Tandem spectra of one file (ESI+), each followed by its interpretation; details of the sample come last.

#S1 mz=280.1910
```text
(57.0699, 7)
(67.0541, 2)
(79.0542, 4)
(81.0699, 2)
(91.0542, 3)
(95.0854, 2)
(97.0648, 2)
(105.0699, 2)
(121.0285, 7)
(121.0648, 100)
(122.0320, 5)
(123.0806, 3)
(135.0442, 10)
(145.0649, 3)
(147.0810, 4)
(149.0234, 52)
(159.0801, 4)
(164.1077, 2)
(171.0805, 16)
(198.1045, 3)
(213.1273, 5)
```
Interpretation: Ion formula probably C16H26NO3+.
Peaks: 57.0699: C4H9+ | 121.0285: C7H5O2+ | 121.0648: C8H9O+ | 135.0442: C8H7O2+ | 149.0234: C8H5O3+ | 213.1273: C15H17O+ (loss of CH9NO2)

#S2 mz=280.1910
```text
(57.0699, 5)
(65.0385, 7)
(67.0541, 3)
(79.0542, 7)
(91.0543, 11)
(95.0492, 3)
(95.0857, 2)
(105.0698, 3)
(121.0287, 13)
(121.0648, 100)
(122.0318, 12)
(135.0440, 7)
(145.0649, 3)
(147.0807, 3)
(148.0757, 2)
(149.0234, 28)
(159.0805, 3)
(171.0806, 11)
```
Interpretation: Ion formula probably C16H26NO3+.
Peaks: 57.0699: C4H9+ | 65.0385: C5H5+ | 79.0542: C6H7+ | 91.0543: C7H7+ | 121.0287: C7H5O2+ | 121.0648: C8H9O+ | 135.0440: C8H7O2+ | 149.0234: C8H5O3+

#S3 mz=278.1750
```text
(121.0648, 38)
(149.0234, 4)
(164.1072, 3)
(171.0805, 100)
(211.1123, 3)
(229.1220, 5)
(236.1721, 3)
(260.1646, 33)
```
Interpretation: Composition C16H24NO3+; not identified further. Much of the strong signal is not assigned to this ion.

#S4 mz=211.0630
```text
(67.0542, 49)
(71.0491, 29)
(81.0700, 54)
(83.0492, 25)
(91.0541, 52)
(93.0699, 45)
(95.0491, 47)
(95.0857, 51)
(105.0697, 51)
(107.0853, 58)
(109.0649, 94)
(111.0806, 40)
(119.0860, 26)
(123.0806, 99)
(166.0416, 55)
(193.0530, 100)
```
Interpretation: [M+H]+ of C10H11ClN2O; a weak lead is 4-(2-chlorophenyl)piperazin-2-one, O=C1CN(c2ccccc2Cl)CCN1 or something close to it.
Peaks: 67.0542: C5H7+ | 71.0491: C4H7O+ | 81.0700: C6H9+ | 83.0492: C5H7O+ | 91.0541: C7H7+ | 93.0699: C7H9+ | 95.0491: C6H7O+ | 95.0857: C7H11+ | 105.0697: C8H9+ | 107.0853: C8H11+ | 109.0649: C7H9O+ | 111.0806: C7H11O+ (loss of C3HClN2) | 119.0860: C9H11+ (loss of CHClN2O) | 123.0806: C8H11O+ (loss of C2HClN2) | 166.0416: C9H9ClN+ (loss of CH3NO) | 193.0530: C10H10ClN2+ (loss of H2O)
Possible structures for C10H11ClN2O [M+H]+ (probability): 4-(2-chlorophenyl)piperazin-2-one, O=C1CN(c2ccccc2Cl)CCN1 46% | other 54%

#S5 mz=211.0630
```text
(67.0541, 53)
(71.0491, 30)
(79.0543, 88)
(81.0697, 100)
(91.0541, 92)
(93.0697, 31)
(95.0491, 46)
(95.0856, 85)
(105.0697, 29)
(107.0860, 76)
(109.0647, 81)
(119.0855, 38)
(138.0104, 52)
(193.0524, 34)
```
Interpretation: Ion formula probably C10H12ClN2O+.
Peaks: 67.0541: C5H7+ | 71.0491: C4H7O+ | 79.0543: C6H7+ | 81.0697: C6H9+ | 91.0541: C7H7+ | 93.0697: C7H9+ | 95.0491: C6H7O+ | 95.0856: C7H11+ | 105.0697: C8H9+ | 107.0860: C8H11+ | 109.0647: C7H9O+ | 119.0855: C9H11+ (loss of CHClN2O) | 138.0104: C7H5ClN+ (loss of C3H7NO) | 193.0524: C10H10ClN2+ (loss of H2O)

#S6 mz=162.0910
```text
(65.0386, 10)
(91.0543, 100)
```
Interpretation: Composition C10H12NO+; not identified further.
Peaks: 65.0386: C5H5+ (loss of C5H7NO) | 91.0543: C7H7+ (loss of C3H5NO)

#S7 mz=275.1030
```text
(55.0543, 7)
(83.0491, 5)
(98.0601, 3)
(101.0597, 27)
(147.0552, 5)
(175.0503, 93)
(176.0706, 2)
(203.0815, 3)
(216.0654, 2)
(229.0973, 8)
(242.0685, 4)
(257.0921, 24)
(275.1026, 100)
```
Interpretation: Ion formula probably C14H15N2O4+.
Peaks: 55.0543: C4H7+ | 83.0491: C5H7O+ | 101.0597: C5H9O2+ | 147.0552: C8H7N2O+ | 175.0503: C9H7N2O2+ | 229.0973: C13H13N2O2+ (loss of CH2O2) | 257.0921: C14H13N2O3+ (loss of H2O) | 275.1026: C14H15N2O4+ (precursor)

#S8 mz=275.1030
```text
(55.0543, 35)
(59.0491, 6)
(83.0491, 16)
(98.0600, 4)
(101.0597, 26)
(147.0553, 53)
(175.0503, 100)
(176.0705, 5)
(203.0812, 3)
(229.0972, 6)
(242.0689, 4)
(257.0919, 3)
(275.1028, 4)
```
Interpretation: Ion formula probably C14H15N2O4+.
Peaks: 55.0543: C4H7+ | 59.0491: C3H7O+ | 83.0491: C5H7O+ | 98.0600: C5H8NO+ | 101.0597: C5H9O2+ | 147.0553: C8H7N2O+ | 175.0503: C9H7N2O2+ | 176.0705: C10H10NO2+ (loss of C4H5NO2) | 229.0972: C13H13N2O2+ (loss of CH2O2) | 275.1028: C14H15N2O4+ (precursor)

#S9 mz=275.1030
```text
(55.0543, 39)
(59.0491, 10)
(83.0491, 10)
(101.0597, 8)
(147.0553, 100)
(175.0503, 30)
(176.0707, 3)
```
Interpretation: Formula candidates: C14H15N2O4+, score 0.53. The first would be C14H14N2O4 as [M+H]+. Assuming C14H15N2O4+: fragments: 175.0503 C9H7N2O2+, 147.0553 C8H7N2O+, 101.0597 C5H9O2+, 83.0491 C5H7O+, 59.0491 C3H7O+, 55.0543 C4H7+.

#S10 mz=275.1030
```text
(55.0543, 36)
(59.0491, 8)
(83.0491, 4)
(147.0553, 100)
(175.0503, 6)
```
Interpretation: Formula candidates: C14H15N2O4+, score 0.57. The first would be C14H14N2O4 as [M+H]+. Assuming C14H15N2O4+: main product ions: 175.0503 C9H7N2O2+, 147.0553 C8H7N2O+, 59.0491 C3H7O+, 55.0543 C4H7+.

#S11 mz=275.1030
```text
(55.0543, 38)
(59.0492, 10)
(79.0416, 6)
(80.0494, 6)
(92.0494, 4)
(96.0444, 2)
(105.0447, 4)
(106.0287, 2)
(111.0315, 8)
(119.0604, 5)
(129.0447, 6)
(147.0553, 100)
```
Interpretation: Formula candidates: C14H15N2O4+, score 0.25. By mass alone: 129.0447 C8H5N2+, 119.0604 C7H7N2+, 80.0494 C5H6N+, 59.0492 C3H7O+, 55.0543 C4H7+.

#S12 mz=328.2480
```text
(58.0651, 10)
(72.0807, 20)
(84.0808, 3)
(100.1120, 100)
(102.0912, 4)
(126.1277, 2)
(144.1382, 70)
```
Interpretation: Likely formula C18H33NO4 ([M+H]+, ion C18H34NO4+).
Peaks: 58.0651: C3H8N+ | 72.0807: C4H10N+ | 100.1120: C6H14N+ | 102.0912: C5H12NO+ | 144.1382: C8H18NO+
Possible structures for C18H33NO4 [M+H]+ (probability): CCCN(CC)CC1COC2(CCC(C(C)(C)C(=O)O)CC2)O1 21% | CCCN(CC)CC1COC2(C=CC(C(C)(C)CO)C(O)C2)O1 16% | CCCN(CC)CC1COC2(CCC(C(C)(C)CO)C=C2O)O1 3% | other 60%

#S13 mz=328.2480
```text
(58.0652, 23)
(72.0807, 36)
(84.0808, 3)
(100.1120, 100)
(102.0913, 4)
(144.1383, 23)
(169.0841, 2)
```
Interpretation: Likely formula C18H33NO4 ([M+H]+, ion C18H34NO4+).
Peaks: 58.0652: C3H8N+ | 72.0807: C4H10N+ | 100.1120: C6H14N+ | 102.0913: C5H12NO+ | 144.1383: C8H18NO+
Possible structures for C18H33NO4 [M+H]+ (probability): CCCN(CC)CC1COC2(CCC(C(C)(C)C(=O)O)CC2)O1 21% | CCCN(CC)CC1COC2(C=CC(C(C)(C)CO)C(O)C2)O1 16% | CCCN(CC)CC1COC2(CCC(C(C)(C)CO)C=C2O)O1 3% | other 60%

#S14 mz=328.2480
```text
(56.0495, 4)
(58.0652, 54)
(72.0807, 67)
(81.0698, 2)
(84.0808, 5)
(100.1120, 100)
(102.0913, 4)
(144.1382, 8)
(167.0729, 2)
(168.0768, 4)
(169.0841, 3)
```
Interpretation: Likely formula C18H33NO4 ([M+H]+, ion C18H34NO4+).
Peaks: 58.0652: C3H8N+ | 72.0807: C4H10N+ | 84.0808: C5H10N+ | 100.1120: C6H14N+ | 144.1382: C8H18NO+
Possible structures for C18H33NO4 [M+H]+ (probability): CCCN(CC)CC1COC2(CCC(C(C)(C)C(=O)O)CC2)O1 21% | CCCN(CC)CC1COC2(C=CC(C(C)(C)CO)C(O)C2)O1 16% | CCCN(CC)CC1COC2(CCC(C(C)(C)CO)C=C2O)O1 3% | other 60%

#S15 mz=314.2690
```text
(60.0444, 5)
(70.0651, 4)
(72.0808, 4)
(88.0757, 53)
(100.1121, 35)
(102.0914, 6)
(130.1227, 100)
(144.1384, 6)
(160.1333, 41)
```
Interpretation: [M+H]+ of C18H35NO3; a weak lead is CCCN(CC)CC1COC2(CCC(C(C)(C)CO)CC2)O1 or something close to it.
Peaks: 60.0444: C2H6NO+ | 88.0757: C4H10NO+ | 100.1121: C6H14N+ | 102.0914: C5H12NO+ | 130.1227: C7H16NO+ | 144.1384: C8H18NO+ | 160.1333: C8H18NO2+

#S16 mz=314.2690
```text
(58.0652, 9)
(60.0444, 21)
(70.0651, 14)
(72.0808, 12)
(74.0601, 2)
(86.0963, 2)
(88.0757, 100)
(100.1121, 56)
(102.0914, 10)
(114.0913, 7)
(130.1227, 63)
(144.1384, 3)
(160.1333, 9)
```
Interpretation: [M+H]+ of C18H35NO3; a weak lead is CCCN(CC)CC1COC2(CCC(C(C)(C)CO)CC2)O1 or something close to it.
Peaks: 58.0652: C3H8N+ | 60.0444: C2H6NO+ | 70.0651: C4H8N+ | 72.0808: C4H10N+ | 88.0757: C4H10NO+ | 100.1121: C6H14N+ | 102.0914: C5H12NO+ | 114.0913: C6H12NO+ | 130.1227: C7H16NO+ | 160.1333: C8H18NO2+

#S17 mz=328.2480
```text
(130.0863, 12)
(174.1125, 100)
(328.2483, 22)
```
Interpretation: Likely formula C18H33NO4 ([M+H]+, ion C18H34NO4+).
Peaks: 130.0863: C6H12NO2+ | 174.1125: C8H16NO3+ | 328.2483: C18H34NO4+ (precursor)

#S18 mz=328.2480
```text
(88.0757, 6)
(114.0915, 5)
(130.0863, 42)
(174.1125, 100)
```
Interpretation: Likely formula C18H33NO4 ([M+H]+, ion C18H34NO4+).
Peaks: 88.0757: C4H10NO+ | 114.0915: C6H12NO+ | 130.0863: C6H12NO2+ | 174.1125: C8H16NO3+
Possible structures for C18H33NO4 [M+H]+ (probability): CCN(CCC(=O)O)CC1COC2(CCC(C(C)(C)C)CC2)O1 19% | CCN(CCC=O)C(O)C1COC2(CCC(C(C)(C)C)CC2)O1 18% | CCN(C=C(O)CO)CC1COC2(CCC(C(C)(C)C)CC2)O1 5% | CC(O)N(CCC=O)CC1COC2(CCC(C(C)(C)C)CC2)O1 5% | other 53%

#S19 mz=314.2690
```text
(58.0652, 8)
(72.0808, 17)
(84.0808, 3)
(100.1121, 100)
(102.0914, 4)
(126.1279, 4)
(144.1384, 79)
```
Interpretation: Likely formula C18H35NO3 ([M+H]+, ion C18H36NO3+). Likely class: Organooxygen compounds.
Peaks: 58.0652: C3H8N+ | 72.0808: C4H10N+ | 100.1121: C6H14N+ | 144.1384: C8H18NO+
Possible structures for C18H35NO3 [M+H]+ (probability): CCCN(CC)CC1COC2(CCC(C(C)(C)CO)CC2)O1 19% | CCCN(CC)CC1COC2(CCC(C(C)(C)C)C(O)C2)O1 (in silico) 8% | CCC[N+]([O-])(CC)CC1COC2(CCC(C(C)(C)C)CC2)O1 4% | other 69%
